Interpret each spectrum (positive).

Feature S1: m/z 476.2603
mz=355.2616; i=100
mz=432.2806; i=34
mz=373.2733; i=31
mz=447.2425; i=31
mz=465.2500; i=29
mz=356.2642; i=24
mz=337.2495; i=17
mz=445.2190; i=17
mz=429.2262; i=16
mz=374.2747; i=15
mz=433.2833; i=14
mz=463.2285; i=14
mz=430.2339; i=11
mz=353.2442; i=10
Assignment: No formula scored well. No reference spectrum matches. It comes off at 5.1 min.

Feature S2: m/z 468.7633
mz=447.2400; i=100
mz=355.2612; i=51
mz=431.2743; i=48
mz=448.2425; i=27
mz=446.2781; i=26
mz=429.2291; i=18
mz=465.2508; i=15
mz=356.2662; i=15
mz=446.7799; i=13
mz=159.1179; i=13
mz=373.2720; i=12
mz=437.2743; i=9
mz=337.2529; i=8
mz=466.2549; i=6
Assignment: Low-mass fragments fit 159.1179 C12H15+. No formula scored well. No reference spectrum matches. It comes off at 5.1 min.

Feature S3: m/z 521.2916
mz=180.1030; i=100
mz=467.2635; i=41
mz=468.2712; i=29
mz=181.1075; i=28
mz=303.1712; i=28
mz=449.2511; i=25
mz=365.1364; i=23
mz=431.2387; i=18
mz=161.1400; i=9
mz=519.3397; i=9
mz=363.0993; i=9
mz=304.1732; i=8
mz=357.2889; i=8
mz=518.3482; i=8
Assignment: Mass differences fit 3 H2O to 467.2635. Low-mass fragments fit 161.1400 C6H17N4O+. No formula scored well. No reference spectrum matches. It comes off at 5.7 min.

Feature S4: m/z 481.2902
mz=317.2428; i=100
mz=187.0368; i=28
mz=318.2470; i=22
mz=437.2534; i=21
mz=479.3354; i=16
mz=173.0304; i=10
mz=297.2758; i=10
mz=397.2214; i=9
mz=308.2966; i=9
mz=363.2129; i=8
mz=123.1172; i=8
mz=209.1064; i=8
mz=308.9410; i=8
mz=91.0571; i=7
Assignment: Low-mass fragments fit 123.1172 C9H15+. No formula scored well. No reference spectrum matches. It comes off at 7.0 min.

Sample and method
Species: Mus musculus
MS platform: maXis 4G
Study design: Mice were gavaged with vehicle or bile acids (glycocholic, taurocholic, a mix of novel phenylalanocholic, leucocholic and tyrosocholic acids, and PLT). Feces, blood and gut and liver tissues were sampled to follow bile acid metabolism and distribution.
Run details: time: time point 1; extract: methanol-water (7:3); material: feces; treatment: glycocholic acid gavage
Data set: Bile acids gavage experiment
MassIVE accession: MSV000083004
